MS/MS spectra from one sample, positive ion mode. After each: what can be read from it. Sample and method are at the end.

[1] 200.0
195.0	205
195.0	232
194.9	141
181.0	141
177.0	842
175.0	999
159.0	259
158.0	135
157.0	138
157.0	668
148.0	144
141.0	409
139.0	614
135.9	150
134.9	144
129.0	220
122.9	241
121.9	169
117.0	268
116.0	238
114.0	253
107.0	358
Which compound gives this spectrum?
Likely inorganic or metal-containing ion. (p = 0.65). Retention 816 s.

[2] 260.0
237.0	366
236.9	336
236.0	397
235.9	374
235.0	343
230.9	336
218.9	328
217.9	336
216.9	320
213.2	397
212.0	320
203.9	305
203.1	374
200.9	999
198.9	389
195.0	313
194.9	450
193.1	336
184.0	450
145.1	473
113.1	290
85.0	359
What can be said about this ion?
Likely inorganic or metal-containing ion. (p = 0.65). Retention 817 s.

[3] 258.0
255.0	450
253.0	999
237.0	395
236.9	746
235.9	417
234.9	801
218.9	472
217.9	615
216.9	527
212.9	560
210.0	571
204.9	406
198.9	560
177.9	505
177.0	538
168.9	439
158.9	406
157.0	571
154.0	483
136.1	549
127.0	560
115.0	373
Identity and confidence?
Likely inorganic or metal-containing ion. (p = 0.65). Retention 818 s.

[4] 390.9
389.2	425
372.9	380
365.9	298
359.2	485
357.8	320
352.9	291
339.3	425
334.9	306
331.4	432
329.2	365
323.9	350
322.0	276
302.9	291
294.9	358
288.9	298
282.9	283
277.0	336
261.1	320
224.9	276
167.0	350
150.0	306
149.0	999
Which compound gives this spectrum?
Likely inorganic or metal-containing ion. (p = 0.65). Retention 823 s.

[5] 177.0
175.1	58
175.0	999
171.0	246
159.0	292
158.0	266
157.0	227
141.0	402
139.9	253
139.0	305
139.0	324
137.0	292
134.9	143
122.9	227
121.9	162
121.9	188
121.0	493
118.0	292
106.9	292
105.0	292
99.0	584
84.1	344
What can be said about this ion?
Likely inorganic or metal-containing ion. (p = 0.65). Retention 827 s.

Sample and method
Source given for the study: Bryozoan and Tunicates
Instrument: maXis
Preparation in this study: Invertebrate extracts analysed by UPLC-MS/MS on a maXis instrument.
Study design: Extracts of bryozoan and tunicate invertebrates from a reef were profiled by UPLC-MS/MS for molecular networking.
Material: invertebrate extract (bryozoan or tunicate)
Method: UPLC-MS/MS, maXis
Data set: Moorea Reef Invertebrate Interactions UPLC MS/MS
Tags: SILAC, Yeast
